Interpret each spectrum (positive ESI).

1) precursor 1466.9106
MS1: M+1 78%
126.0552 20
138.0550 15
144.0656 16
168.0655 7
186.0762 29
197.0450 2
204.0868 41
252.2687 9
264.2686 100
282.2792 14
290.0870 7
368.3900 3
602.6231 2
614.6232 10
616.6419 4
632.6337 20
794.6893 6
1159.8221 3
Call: Best ion formula, uncertain: C73H132N3O26+. Class: Sphingolipids. (p = 0.86). Eluted at 11.5 min.
Peaks:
- 126.0552 C6H8NO2+
- 138.0550 C7H8NO2+
- 144.0656 C6H10NO3+
- 168.0655 C8H10NO3+
- 186.0762 C8H12NO4+
- 204.0868 C8H14NO5+
- 252.2687 C17H34N+
- 264.2686 C18H34N+
- 282.2792 C18H36NO+
- 290.0870 C11H16NO8+

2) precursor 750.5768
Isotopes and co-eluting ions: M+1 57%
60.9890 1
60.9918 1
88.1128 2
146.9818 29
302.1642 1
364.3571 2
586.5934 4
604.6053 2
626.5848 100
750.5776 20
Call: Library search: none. Ranked ion formulas (unconfirmed): C42H82NNaO6P+ 0.36. Eluted at 11.8 min.

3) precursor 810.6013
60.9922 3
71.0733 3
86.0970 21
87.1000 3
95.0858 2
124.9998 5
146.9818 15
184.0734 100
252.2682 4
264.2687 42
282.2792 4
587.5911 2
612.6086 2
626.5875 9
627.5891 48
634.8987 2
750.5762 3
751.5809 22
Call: Likely formula C46H84NO8P ([M+H]+, ion C46H85NO8P+). Class: Glycerophospholipids. (p = 0.74) The spectrum may be mixed. Eluted at 12.0 min.
Chance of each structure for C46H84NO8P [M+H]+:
- CCCCCC=CCC=CCC=CCC=CCCCCCC(=O)OC(COC(=O)CCCCCCCCCCCCCCCCC)COP(=O)(O)OCCNC: 5%
- CCCCCC=CCC=CCC=CCC=CCCCC(=O)OC(COC(=O)CCCCCCCCCCCCCCCCCCC)COP(=O)(O)OCCNC: 4%
- not listed: 91%
Peaks:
- 86.0970 C5H12N+
- 124.9998 C2H6O4P+
- 184.0734 C5H15NO4P+
- 264.2687 C18H34N+
- 282.2792 C18H36NO+
- 626.5875 C42H76NO2+ (C4H9O6P lost)

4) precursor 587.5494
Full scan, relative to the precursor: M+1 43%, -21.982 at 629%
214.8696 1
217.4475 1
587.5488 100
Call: Composition C36H72N2NaO2+; not identified further. Another ion of the same compound would help confirm this. Eluted at 11.4 min.

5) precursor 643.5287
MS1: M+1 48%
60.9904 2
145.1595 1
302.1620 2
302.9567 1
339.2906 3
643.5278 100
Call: Composition C39H72NaO5+; not identified further. This scan alone may not settle the call. Eluted at 11.6 min.

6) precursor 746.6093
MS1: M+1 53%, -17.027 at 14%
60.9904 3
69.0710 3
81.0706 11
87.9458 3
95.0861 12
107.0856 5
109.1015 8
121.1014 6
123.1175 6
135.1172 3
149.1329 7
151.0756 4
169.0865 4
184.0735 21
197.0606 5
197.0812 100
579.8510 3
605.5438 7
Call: Likely ubiquinol-8, COc1c(O)c(C)c(CC=C(C)CCC=C(C)CCC=C(C)CCC=C(C)CCC=C(C)CCC=C(C)CCC=C(C)CCC=C(C)C)c(O)c1OC (C49H76O4, [M+NH4]+). Class: Prenol lipids. (p = 0.73). Eluted at 11.6 min.
Chance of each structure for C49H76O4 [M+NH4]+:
- ubiquinol-8, COc1c(O)c(C)c(CC=C(C)CCC=C(C)CCC=C(C)CCC=C(C)CCC=C(C)CCC=C(C)CCC=C(C)CCC=C(C)C)c(O)c1OC: 73%
- not listed: 27%
Peaks:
- 81.0706 C6H9+
- 95.0861 C7H11+
- 107.0856 C8H11+
- 109.1015 C8H13+
- 121.1014 C9H13+
- 123.1175 C9H15+
- 149.1329 C11H17+
- 169.0865 C9H13O3+
- 184.0735 C9H12O4+•
- 197.0606 C13H9O2+
- 197.0812 C10H13O4+

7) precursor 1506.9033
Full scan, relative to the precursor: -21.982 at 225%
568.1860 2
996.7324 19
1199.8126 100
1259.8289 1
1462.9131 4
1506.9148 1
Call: Tentatively CCCCCCCCCCCCCC=CC(O)C(COC1OC(CO)C(OC2OC(CO)C(OC3OC(CO)C(O)C(O)C3NC(C)=O)C(OC3(C(=O)O)CC(O)C(NC(=O)CO)C(C(O)C(O)CO)O3)C2O)C(O)C1O)NC(=O)CCCCCCCCCCCCCCCCCCCCCCC or a related isomer (C73H133N3O27, [M+Na]+). (p = 0.51). Eluted at 11.5 min.
Chance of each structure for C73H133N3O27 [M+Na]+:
- CCCCCCCCCCCCCC=CC(O)C(COC1OC(CO)C(OC2OC(CO)C(OC3OC(CO)C(O)C(O)C3NC(C)=O)C(OC3(C(=O)O)CC(O)C(NC(=O)CO)C(C(O)C(O)CO)O3)C2O)C(O)C1O)NC(=O)CCCCCCCCCCCCCCCCCCCCCCC: 21%
- not listed: 79%

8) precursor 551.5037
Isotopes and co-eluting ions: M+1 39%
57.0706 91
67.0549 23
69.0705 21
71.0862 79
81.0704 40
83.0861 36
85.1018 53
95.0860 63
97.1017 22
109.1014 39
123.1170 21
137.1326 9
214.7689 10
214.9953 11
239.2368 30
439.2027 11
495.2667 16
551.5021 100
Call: Best ion formula, uncertain: C35H67O4+. Eluted at 11.6 min.
Peaks:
- 57.0706 C4H9+
- 67.0549 C5H7+
- 69.0705 C5H9+
- 71.0862 C5H11+
- 81.0704 C6H9+
- 83.0861 C6H11+
- 85.1018 C6H13+
- 95.0860 C7H11+
- 97.1017 C7H13+
- 109.1014 C8H13+
- 123.1170 C9H15+
- 137.1326 C10H17+
- 239.2368 C16H31O+
- 551.5021 C35H67O4+ precursor

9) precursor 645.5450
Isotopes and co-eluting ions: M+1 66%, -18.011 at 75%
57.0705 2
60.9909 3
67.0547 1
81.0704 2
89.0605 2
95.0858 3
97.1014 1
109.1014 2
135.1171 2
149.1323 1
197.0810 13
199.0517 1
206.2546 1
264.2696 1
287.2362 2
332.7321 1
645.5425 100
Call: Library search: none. No formula scored well. Low-mass fragments fit 149.1323 C11H17+, 135.1171 C10H15+, 109.1014 C8H13+, 97.1014 C7H13+, 95.0858 C7H11+, 89.0605 C4H9O2+, 81.0704 C6H9+, 67.0547 C5H7+, 57.0705 C4H9+. Eluted at 12.2 min.

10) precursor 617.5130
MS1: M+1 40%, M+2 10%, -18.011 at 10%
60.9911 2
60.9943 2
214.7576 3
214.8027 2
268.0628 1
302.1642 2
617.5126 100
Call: Composition C37H70NaO5+; not identified further. Another ion of the same compound would help confirm this. Eluted at 11.6 min.

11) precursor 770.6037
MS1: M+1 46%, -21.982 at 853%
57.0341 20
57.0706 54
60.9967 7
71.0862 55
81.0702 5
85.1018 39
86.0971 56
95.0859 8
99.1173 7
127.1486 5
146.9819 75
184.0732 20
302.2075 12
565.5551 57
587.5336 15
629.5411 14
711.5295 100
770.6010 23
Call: Likely formula C42H86NO7P ([M+Na]+, ion C42H86NNaO7P+). Class: Glycerophospholipids. (p = 0.73). Eluted at 11.5 min.
Peaks:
- 57.0341 C3H5O+
- 57.0706 C4H9+
- 71.0862 C5H11+
- 81.0702 C6H9+
- 85.1018 C6H13+
- 86.0971 C5H12N+
- 95.0859 C7H11+
- 99.1173 C7H15+
- 127.1486 C9H19+
- 146.9819 C2H5NaO4P+
- 565.5551 C37H73O3+
- 711.5295 C39H77NaO7P+ (C3H9N lost)
- 770.6010 C42H86NNaO7P+ precursor

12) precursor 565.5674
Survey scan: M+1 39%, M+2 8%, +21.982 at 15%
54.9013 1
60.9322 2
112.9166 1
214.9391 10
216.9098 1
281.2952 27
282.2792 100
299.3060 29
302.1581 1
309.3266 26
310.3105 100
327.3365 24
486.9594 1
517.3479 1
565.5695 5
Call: [M+H]+ of C36H72N2O2; probably N-[2-(hexadecanoylamino)ethyl]octadecanamide, CCCCCCCCCCCCCCCCCC(=O)NCCNC(=O)CCCCCCCCCCCCCCC or a near isomer. Class: Fatty Acyls. (p = 0.73). Eluted at 11.4 min.
Chance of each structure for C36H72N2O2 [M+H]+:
- N-[2-(hexadecanoylamino)ethyl]octadecanamide, CCCCCCCCCCCCCCCCCC(=O)NCCNC(=O)CCCCCCCCCCCCCCC: 73%
- not listed: 27%
Peaks:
- 281.2952 C18H37N2+
- 282.2792 C18H36NO+
- 299.3060 C18H39N2O+
- 309.3266 C20H41N2+
- 310.3105 C20H40NO+
- 565.5695 C36H73N2O2+ precursor

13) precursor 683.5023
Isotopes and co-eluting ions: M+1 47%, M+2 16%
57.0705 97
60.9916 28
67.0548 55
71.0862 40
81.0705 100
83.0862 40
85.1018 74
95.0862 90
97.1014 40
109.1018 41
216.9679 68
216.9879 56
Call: Best ion formula, uncertain: C41H72KO5+. Eluted at 11.6 min.
Peaks:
- 57.0705 C4H9+
- 60.9916 CHO3+
- 67.0548 C5H7+
- 71.0862 C5H11+
- 81.0705 C6H9+
- 83.0862 C6H11+
- 85.1018 C6H13+
- 95.0862 C7H11+
- 97.1014 C7H13+
- 109.1018 C8H13+

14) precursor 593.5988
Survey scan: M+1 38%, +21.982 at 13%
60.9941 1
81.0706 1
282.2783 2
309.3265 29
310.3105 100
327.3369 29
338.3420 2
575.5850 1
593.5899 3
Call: [M+H]+ of C38H76N2O2; probably CCCCCCCCCCCCCCCCCC(=O)NCCNC(=O)CCCCCCCCCCCCCCCCC or a near isomer. Class: Fatty Acyls. (p = 0.75). Eluted at 12.0 min.
Chance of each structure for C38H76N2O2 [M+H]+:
- CCCCCCCCCCCCCCCCCC(=O)NCCNC(=O)CCCCCCCCCCCCCCCCC: 75%
- not listed: 25%
Peaks:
- 309.3265 C20H41N2+
- 310.3105 C20H40NO+
- 327.3369 C20H43N2O+

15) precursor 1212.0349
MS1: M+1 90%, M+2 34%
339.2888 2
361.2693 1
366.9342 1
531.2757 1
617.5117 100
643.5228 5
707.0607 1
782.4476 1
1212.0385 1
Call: Composition C74H140NaO10+; not identified further. Another ion of the same compound would help confirm this. Much of the strong signal is not assigned to this ion. Eluted at 11.6 min.

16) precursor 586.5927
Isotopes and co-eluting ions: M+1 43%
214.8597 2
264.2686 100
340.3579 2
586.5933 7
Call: Best ion formula, uncertain: C40H76NO+. (p = 0.81). Eluted at 12.0 min.
Chance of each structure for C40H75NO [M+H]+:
- 4-[bis[(9Z,12Z)-octadeca-9,12-dienyl]amino]butan-1-ol, CCCCCC=CCC=CCCCCCCCCN(CCCCO)CCCCCCCCC=CCC=CCCCCC: 9%
- CCCCCC=CCC=CCCCCCCCCC(CO)(CCCCCCCCC=CCC=CCCCCC)N(C)C: 3%
- not listed: 88%
Peaks:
- 264.2686 C18H34N+
- 586.5933 C40H76NO+ precursor

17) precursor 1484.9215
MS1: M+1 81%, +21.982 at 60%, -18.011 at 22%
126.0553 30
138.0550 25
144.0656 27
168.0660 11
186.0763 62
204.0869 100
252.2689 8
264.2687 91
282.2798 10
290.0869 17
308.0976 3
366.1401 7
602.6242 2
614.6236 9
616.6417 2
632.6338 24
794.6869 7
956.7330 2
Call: Tentatively CCCCCCCCCCCCCC=CC(O)C(COC1OC(CO)C(OC2OC(CO)C(OC3OC(CO)C(O)C(O)C3NC(C)=O)C(OC3(C(=O)O)CC(O)C(NC(=O)CO)C(C(O)C(O)CO)O3)C2O)C(O)C1O)NC(=O)CCCCCCCCCCCCCCCCCCCCCCC or a related isomer (C73H133N3O27, [M+H]+). Class: Sphingolipids. (p = 0.56). Eluted at 11.5 min.
Chance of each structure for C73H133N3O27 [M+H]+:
- CCCCCCCCCCCCCC=CC(O)C(COC1OC(CO)C(OC2OC(CO)C(OC3OC(CO)C(O)C(O)C3NC(C)=O)C(OC3(C(=O)O)CC(O)C(NC(=O)CO)C(C(O)C(O)CO)O3)C2O)C(O)C1O)NC(=O)CCCCCCCCCCCCCCCCCCCCCCC: 56%
- not listed: 44%
Peaks:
- 126.0553 C6H8NO2+
- 138.0550 C7H8NO2+
- 144.0656 C6H10NO3+
- 168.0660 C8H10NO3+
- 186.0763 C8H12NO4+
- 204.0869 C8H14NO5+
- 252.2689 C17H34N+
- 264.2687 C18H34N+
- 282.2798 C18H36NO+
- 290.0869 C11H16NO8+
- 366.1401 C14H24NO10+

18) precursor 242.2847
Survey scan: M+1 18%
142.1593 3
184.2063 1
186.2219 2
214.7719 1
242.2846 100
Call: Tentatively Tetrabutylammonium, CCCC[N+](CCCC)(CCCC)CCCC or a related isomer (C16H36N, [M]+). Class: Organonitrogen compounds. (p = 0.64). Eluted at 11.5 min.
Chance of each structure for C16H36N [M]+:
- Tetrabutylammonium, CCCC[N+](CCCC)(CCCC)CCCC: 36%
- not listed: 64%
Peaks:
- 142.1593 C9H20N+ (C7H16 lost)
- 184.2063 C12H26N+ (C4H10 lost)
- 186.2219 C12H28N+ (C4H8 lost)
- 242.2846 C16H36N+ precursor

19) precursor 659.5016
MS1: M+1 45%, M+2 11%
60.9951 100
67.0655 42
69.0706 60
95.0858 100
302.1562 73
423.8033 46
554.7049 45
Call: Composition C39H72KO5+; not identified further. Another ion of the same compound would help confirm this. Much of the strong signal is not assigned to this ion. Eluted at 11.6 min.

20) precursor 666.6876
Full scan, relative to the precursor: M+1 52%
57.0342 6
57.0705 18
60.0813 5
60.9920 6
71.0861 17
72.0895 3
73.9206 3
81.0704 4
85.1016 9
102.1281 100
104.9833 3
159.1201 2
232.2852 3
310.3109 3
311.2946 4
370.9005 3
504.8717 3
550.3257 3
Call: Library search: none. Ranked ion formulas (unconfirmed): C42H88N3O2+ 0.39. Low-mass fragments fit 102.1281 C6H16N+, 85.1016 C6H13+, 71.0861 C5H11+, 57.0705 C4H9+, 57.0342 C3H5O+. Eluted at 11.5 min.

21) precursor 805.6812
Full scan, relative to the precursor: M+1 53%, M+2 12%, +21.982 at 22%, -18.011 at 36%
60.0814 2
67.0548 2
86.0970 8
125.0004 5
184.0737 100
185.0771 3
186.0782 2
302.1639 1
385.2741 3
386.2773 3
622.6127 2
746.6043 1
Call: Best ion formula, uncertain: C45H94N2O7P+. (p = 0.74). Eluted at 11.5 min.
Peaks:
- 86.0970 C5H12N+
- 125.0004 C2H6O4P+
- 184.0737 C5H15NO4P+

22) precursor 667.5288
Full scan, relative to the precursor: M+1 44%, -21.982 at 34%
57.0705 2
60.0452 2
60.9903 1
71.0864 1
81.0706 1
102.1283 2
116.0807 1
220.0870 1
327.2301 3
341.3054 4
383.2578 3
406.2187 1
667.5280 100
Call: Best ion formula, uncertain: C41H72NaO5+. Eluted at 11.6 min.
Peaks:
- 57.0705 C4H9+
- 71.0864 C5H11+
- 81.0706 C6H9+
- 327.2301 C20H32NaO2+
- 341.3054 C21H41O3+
- 383.2578 C23H36NaO3+
- 667.5280 C41H72NaO5+ precursor

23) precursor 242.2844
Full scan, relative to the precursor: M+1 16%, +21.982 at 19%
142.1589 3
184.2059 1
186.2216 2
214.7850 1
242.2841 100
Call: Tentatively Tetrabutylammonium, CCCC[N+](CCCC)(CCCC)CCCC or a related isomer (C16H36N, [M]+). Class: Organonitrogen compounds. (p = 0.64). Eluted at 12.1 min.
Chance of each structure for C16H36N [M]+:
- Tetrabutylammonium, CCCC[N+](CCCC)(CCCC)CCCC: 39%
- not listed: 61%
Peaks:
- 142.1589 C9H20N+ (C7H16 lost)
- 184.2059 C12H26N+ (C4H10 lost)
- 186.2216 C12H28N+ (C4H8 lost)
- 242.2841 C16H36N+ precursor

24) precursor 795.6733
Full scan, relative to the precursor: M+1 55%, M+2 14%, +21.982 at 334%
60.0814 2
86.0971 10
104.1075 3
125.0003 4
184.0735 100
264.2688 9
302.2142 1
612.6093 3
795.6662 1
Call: Probably SM 42:2;O2, C47H93N2O6P, as [M+H-H2O]+. Another ion of the same compound would help confirm this. (p = 0.88). Eluted at 11.8 min.
Peaks:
- 86.0971 C5H12N+
- 184.0735 C5H15NO4P+
- 264.2688 C18H34N+

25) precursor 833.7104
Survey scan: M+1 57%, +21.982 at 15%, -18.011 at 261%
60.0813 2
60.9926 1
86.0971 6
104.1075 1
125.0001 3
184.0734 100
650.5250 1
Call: Probably SM 42:0;O3, C47H97N2O7P, as [M+H]+. This scan alone may not settle the call. (p = 0.80). Eluted at 12.0 min.
Peaks:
- 86.0971 C5H12N+
- 184.0734 C5H15NO4P+

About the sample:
Sample origin: Mus musculus
Acquired on: Thermo Q Exactive HF-X Orbitrap
Extract: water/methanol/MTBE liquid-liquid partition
Genotype: p53 K316P mutant
Material: liver
Method: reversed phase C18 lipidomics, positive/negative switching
Strain: C57BL/6J
Run details: experimental factor(s): p53 K316P m/m
Data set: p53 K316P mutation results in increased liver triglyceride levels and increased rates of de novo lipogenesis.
